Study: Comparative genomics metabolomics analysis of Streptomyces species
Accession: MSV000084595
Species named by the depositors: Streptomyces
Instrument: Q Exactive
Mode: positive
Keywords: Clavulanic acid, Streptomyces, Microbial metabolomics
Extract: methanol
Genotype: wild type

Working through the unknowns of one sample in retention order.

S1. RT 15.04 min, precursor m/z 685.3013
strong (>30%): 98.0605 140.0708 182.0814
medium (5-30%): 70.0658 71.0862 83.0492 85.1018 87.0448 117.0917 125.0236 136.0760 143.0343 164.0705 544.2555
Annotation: Low-mass fragments fit 143.0343 C6H7O4+, 140.0708 C7H10NO2+, 136.0760 C8H10NO+, 125.0236 C6H5O3+, 117.0917 C6H13O2+, 98.0605 C5H8NO+, 85.1018 C6H13+, 83.0492 C5H7O+, 71.0862 C5H11+.

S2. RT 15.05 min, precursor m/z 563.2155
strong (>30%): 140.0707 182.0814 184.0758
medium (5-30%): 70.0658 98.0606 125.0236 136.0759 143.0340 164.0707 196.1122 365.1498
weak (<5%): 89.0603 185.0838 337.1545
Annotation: Low-mass fragments fit 143.0340 C6H7O4+, 140.0707 C7H10NO2+, 136.0759 C8H10NO+, 125.0236 C6H5O3+, 98.0606 C5H8NO+.

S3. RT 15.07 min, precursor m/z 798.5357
strong (>30%): 107.0859 [C8H11+] 125.0963 [C8H13O+] 153.0910 [C9H13O2+]
medium (5-30%): 79.0548 [C6H7+] 81.0705 [C6H9+] 93.0704 [C7H9+] 95.0860 [C7H11+] 109.0651 [C7H9O+] 109.1016 [C8H13+] 123.0807 [C8H11O+] 135.0806 [C9H11O+] 149.0961 [C10H13O+] 167.1067 [C10H15O2+] 185.1173 [C10H17O3+]
Annotation: [M+NH4]+ of C43H72O12; a weak lead is COC(=O)C(C)C1OC(CC2CC(OC)C(C)C3(O2)OC(C)(C2CCC(C)(C4OC(C5OC(O)(COC(C)=O)C(C)CC5C)CC4C)O2)CC3C)CCC1C or something close to it.
Possible structures for C43H72O12 [M+NH4]+ (probability): COC(=O)C(C)C1OC(CC2CC(OC)C(C)C3(O2)OC(C)(C2CCC(C)(C4OC(C5OC(O)(COC(C)=O)C(C)CC5C)CC4C)O2)CC3C)CCC1C, p=27%; COC1CC(CC2CCC(C)C(C(C)C(=O)O)O2)OC2(OC(C)(C3CCC(C)(C4OC(C5OC(COC(C)=O)(OC)C(C)CC5C)CC4C)O3)CC2C)C1C (in silico), p=3%; other, p=70%

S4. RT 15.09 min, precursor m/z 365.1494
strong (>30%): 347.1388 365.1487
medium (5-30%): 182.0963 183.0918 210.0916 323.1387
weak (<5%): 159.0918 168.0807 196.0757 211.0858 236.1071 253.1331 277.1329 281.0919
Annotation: Ion C21H21N2O4+, likely [M+H]+ of C21H20N2O4; structure open.

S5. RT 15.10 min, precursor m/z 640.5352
strong (>30%): 71.0862 [C5H11+] 89.0603
medium (5-30%): 73.0654 [C4H9O+] 85.1017 [C6H13+] 87.0446 [C4H7O2+] 131.1068 [C7H15O2+] 257.2469 315.2901 [C19H39O3+]
weak (<5%): 83.0860 97.1015 107.0702 117.0914 182.0812 447.3453
Annotation: Ion C34H74NO9+, likely [M+NH4]+ of C34H70O9; structure open.
Possible structures for C34H70O9 [M+NH4]+ (probability): CCCCCCCCCCCCOCC(C)OCC(C)OCC(C)OCC(C)OCC(C)OCC(C)OCCOCCO, p=10%; other, p=90%

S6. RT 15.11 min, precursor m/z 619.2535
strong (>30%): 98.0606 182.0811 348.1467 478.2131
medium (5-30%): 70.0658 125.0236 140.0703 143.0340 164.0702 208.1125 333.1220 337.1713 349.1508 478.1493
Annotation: Low-mass fragments fit 143.0340 C6H7O4+, 125.0236 C6H5O3+, 98.0606 C5H8NO+.

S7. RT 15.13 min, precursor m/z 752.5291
strong (>30%): 107.0859 [C8H11+] 123.0807 [C8H11O+] 125.0963 [C8H13O+] 149.0962 [C10H13O+]
medium (5-30%): 81.0705 [C6H9+] 93.0704 [C7H9+] 95.0860 [C7H11+] 105.0702 [C8H9+] 109.0651 [C7H9O+] 109.1015 [C8H13+] 119.0858 [C9H11+] 121.1016 [C9H13+] 135.0806 [C9H11O+] 153.0911 [C9H13O2+]
Annotation: Ion C42H74NO10+, likely [M+NH4]+ of C42H70O10; structure open.

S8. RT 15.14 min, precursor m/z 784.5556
strong (>30%): 107.0859 [C8H11+] 123.0806 [C8H11O+] 125.0963 [C8H13O+] 149.0961 [C10H13O+] 153.0911 [C9H13O2+]
medium (5-30%): 81.0705 [C6H9+] 93.0704 [C7H9+] 95.0861 [C7H11+] 109.0653 [C7H9O+] 109.1016 [C8H13+] 119.0859 [C9H11+] 121.1016 [C9H13+] 135.0806 [C9H11O+] 167.1070 [C10H15O2+]
Annotation: Ion C43H78NO11+, likely [M+NH4]+ of C43H74O11; structure open.

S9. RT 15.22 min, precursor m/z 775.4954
strong (>30%): 251.1255 [C12H20NaO4+] 743.4696 775.4960 [C42H72NaO11+ (precursor)]
medium (5-30%): 87.0449 [C4H7O2+] 89.0605 182.0819
weak (<5%): 97.0654 [C6H9O+] 99.0811 [C6H11O+] 115.0760 [C6H11O2+] 117.0919 [C6H13O2+] 131.1194 148.8363 185.0795 [C7H14NaO4+] 277.7487
Annotation: Ion C42H72NaO11+, likely [M+Na]+ of C42H72O11; structure open. This ion alone may not settle the call.

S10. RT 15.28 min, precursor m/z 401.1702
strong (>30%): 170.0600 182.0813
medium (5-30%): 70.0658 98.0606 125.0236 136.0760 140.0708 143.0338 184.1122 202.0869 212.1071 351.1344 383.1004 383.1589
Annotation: Low-mass fragments fit 140.0708 C7H10NO2+, 136.0760 C8H10NO+, 125.0236 C6H5O3+, 98.0606 C5H8NO+. Candidate ion formulas, none certain: C21H25N2O6+, score 0.48.

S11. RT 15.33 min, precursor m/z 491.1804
strong (>30%): 160.0757 [C10H10NO+] 182.0812 [C9H12NO3+] 366.1572 491.1807 [C27H27N2O7+ (precursor)]
medium (5-30%): 70.0658 [C4H8N+] 98.0605 [C5H8NO+] 125.0235 [C6H5O3+] 140.0708 [C7H10NO2+] 184.0761 [C12H10NO+] 210.0916 [C14H12NO+] 225.1150 226.1227 [C15H16NO+] 387.1321 [C20H21NO7+•]
weak (<5%): 136.0760 [C8H10NO+]
Annotation: Ion C27H27N2O7+, likely [M+H]+ of C27H26N2O7; structure open.

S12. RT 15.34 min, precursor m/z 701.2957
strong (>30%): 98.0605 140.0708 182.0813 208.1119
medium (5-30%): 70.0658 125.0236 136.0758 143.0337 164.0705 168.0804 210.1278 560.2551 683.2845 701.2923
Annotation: Low-mass fragments fit 140.0708 C7H10NO2+, 136.0758 C8H10NO+, 125.0236 C6H5O3+, 98.0605 C5H8NO+, 70.0658 C4H8N+.

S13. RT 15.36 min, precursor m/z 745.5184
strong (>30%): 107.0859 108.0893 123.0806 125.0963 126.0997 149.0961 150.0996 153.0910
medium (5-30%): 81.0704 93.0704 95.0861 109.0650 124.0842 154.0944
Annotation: Low-mass fragments fit 149.0961 C10H13O+, 125.0963 C8H13O+, 123.0806 C8H11O+, 109.0650 C7H9O+, 107.0859 C8H11+, 95.0861 C7H11+, 93.0704 C7H9+, 81.0704 C6H9+. Candidate ion formulas, none certain: C51H69O4+, score 0.24.

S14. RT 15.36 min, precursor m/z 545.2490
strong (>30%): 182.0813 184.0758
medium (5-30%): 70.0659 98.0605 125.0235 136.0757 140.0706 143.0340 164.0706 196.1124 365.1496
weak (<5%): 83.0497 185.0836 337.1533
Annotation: Low-mass fragments fit 143.0340 C6H7O4+, 140.0706 C7H10NO2+, 136.0757 C8H10NO+, 125.0235 C6H5O3+, 98.0605 C5H8NO+. Candidate ion formulas, none certain: C28H37N2O9+, score 0.30.

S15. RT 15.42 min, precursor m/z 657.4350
strong (>30%): 107.0859 [C8H11+] 123.0807 [C8H11O+] 125.0963 [C8H13O+] 149.0962 [C10H13O+] 153.0912 [C9H13O2+]
medium (5-30%): 81.0705 [C6H9+] 93.0704 [C7H9+] 95.0860 [C7H11+] 105.0704 [C8H9+] 109.0651 [C7H9O+] 109.1015 [C8H13+] 121.1012 [C9H13+] 135.0806 [C9H11O+] 167.1066 [C10H15O2+]
Annotation: [M+H]+ of C39H60O8; a weak lead is C=CC=CCCC1OC2CCC3(C)OC4C(O)CC5(C)OC(CCC=C(C)C(C)=CC=O)C(C)CC5OC4CC3OC2CCC1(C)O or something close to it.
Possible structures for C39H60O8 [M+H]+ (probability): C=CC=CCCC1OC2CCC3(C)OC4C(O)CC5(C)OC(CCC=C(C)C(C)=CC=O)C(C)CC5OC4CC3OC2CCC1(C)O, p=15%; C=CC=CCCC1CC(C)(O)CC2OC3CC4OC5CC(C)C(CCC=C(C)C(C)=CC=O)OC5(C)CC(O)C4OC3(C)CCC2O1, p=10%; other, p=75%

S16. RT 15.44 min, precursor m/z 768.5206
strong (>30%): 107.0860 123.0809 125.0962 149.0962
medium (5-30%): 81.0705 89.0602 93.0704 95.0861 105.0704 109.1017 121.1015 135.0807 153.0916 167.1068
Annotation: Low-mass fragments fit 153.0916 C9H13O2+, 149.0962 C10H13O+, 135.0807 C9H11O+, 125.0962 C8H13O+, 123.0809 C8H11O+, 121.1015 C9H13+, 109.1017 C8H13+, 107.0860 C8H11+, 105.0704 C8H9+, 95.0861 C7H11+, 93.0704 C7H9+, 89.0602 C4H9O2+, 81.0705 C6H9+.

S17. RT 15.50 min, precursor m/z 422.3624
strong (>30%): 95.0860 [C7H11+] 102.0553 [C4H8NO2+] 104.0711 [C4H10NO2+] 362.3418 [C24H44NO+] 422.3628 [C26H48NO3+ (precursor)]
medium (5-30%): 81.0704 [C6H9+] 90.9772 91.0549 [C7H7+] 105.0702 [C8H9+] 107.0860 [C8H11+] 109.1010 [C8H13+] 345.3140 373.3095 390.3370 [C25H44NO2+]
Annotation: Tentatively the lipid FA 23:2 amide of alanine (C26H47NO3, [M+H]+).

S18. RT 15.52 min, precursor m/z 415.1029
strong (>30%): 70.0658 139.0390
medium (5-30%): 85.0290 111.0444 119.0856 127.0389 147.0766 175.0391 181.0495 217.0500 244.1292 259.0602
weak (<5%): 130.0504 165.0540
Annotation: Low-mass fragments fit 147.0766 C5H11N2O3+, 139.0390 C7H7O3+, 127.0389 C6H7O3+, 119.0856 C9H11+, 111.0444 C6H7O2+, 85.0290 C4H5O2+.

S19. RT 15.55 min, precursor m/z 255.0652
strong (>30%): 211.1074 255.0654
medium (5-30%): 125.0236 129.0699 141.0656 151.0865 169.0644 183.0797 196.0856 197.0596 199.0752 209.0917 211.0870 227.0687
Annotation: Neutral losses: C3H2O3 to 169.0644. Low-mass fragments fit 129.0699 C10H9+.

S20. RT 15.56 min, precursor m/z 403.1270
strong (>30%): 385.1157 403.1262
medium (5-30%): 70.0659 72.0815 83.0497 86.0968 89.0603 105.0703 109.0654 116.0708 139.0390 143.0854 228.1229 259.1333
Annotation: Low-mass fragments fit 139.0390 C7H7O3+, 116.0708 C5H10NO2+, 109.0654 C7H9O+, 105.0703 C8H9+, 89.0603 C4H9O2+, 86.0968 C5H12N+, 83.0497 C5H7O+.

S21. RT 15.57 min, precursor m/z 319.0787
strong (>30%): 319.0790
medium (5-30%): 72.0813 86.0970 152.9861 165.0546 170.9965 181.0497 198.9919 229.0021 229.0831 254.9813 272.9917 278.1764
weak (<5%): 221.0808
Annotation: Likely calcium adduct ion: CaC7H21NO10+.

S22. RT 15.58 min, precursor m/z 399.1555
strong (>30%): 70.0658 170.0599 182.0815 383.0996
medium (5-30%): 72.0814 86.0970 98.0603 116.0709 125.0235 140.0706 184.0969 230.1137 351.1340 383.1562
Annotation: Low-mass fragments fit 140.0706 C7H10NO2+, 125.0235 C6H5O3+, 116.0709 C5H10NO2+, 98.0603 C5H8NO+, 86.0970 C5H12N+, 72.0814 C4H10N+.

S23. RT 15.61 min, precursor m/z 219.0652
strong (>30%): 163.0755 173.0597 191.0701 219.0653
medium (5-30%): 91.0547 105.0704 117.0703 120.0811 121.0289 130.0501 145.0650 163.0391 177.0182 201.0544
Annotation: Neutral losses: H2O to 201.0544, CO to 191.0701, CH2O2 to 173.0597, C2H2O3 to 145.0650. Low-mass fragments fit 117.0703 C9H9+, 105.0704 C8H9+, 91.0547 C7H7+.

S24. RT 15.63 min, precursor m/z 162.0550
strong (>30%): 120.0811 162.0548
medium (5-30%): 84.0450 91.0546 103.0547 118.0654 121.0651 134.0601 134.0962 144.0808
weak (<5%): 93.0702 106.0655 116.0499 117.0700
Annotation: Ion formula C9H8NO2+; adduct and structure open. Much of the strong signal is not assigned to this ion.

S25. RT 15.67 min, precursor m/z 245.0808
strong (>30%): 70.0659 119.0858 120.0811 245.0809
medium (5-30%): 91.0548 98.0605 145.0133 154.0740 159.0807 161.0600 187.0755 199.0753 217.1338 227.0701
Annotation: Neutral losses: H2O to 227.0701, CH2O2 to 199.0753, C3H2O3 to 159.0807. Low-mass fragments fit 119.0858 C9H11+, 98.0605 C5H8NO+, 91.0548 C7H7+.

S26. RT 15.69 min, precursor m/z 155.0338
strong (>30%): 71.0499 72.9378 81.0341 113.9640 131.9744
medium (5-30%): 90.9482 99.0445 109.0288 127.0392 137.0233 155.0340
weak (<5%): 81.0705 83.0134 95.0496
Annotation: Ion formula C7H7O4+; adduct and structure open. A better scan would help confirm this. Much of the strong signal is not assigned to this ion.

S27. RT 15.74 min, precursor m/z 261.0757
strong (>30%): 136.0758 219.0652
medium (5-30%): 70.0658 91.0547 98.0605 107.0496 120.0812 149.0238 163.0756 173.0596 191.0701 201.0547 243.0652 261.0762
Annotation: Neutral losses: H2O to 243.0652, C2H2O to 219.0652. Low-mass fragments fit 107.0496 C7H7O+, 98.0605 C5H8NO+, 91.0547 C7H7+.

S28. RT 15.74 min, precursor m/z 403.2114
strong (>30%): 83.0498 [C5H7O+] 139.0391 [C7H7O3+] 143.0861 [C11H11+] 385.1156 403.2119 [C23H31O6+ (precursor)]
medium (5-30%): 71.0501 [C4H7O+] 89.0608 105.0704 [C8H9+] 109.0656 [C7H9O+] 139.0736 167.0716 [C9H11O3+] 193.0868 [C11H13O3+] 259.1336 [C16H19O3+] 297.1494 [C19H21O3+]
Annotation: Ion formula C23H31O6+; adduct and structure open.

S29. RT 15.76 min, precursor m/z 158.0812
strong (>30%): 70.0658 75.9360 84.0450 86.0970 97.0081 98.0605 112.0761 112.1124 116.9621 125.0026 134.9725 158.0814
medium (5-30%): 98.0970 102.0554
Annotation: Ion C7H12NO3+, likely [M+H]+ of C7H11NO3; structure open.
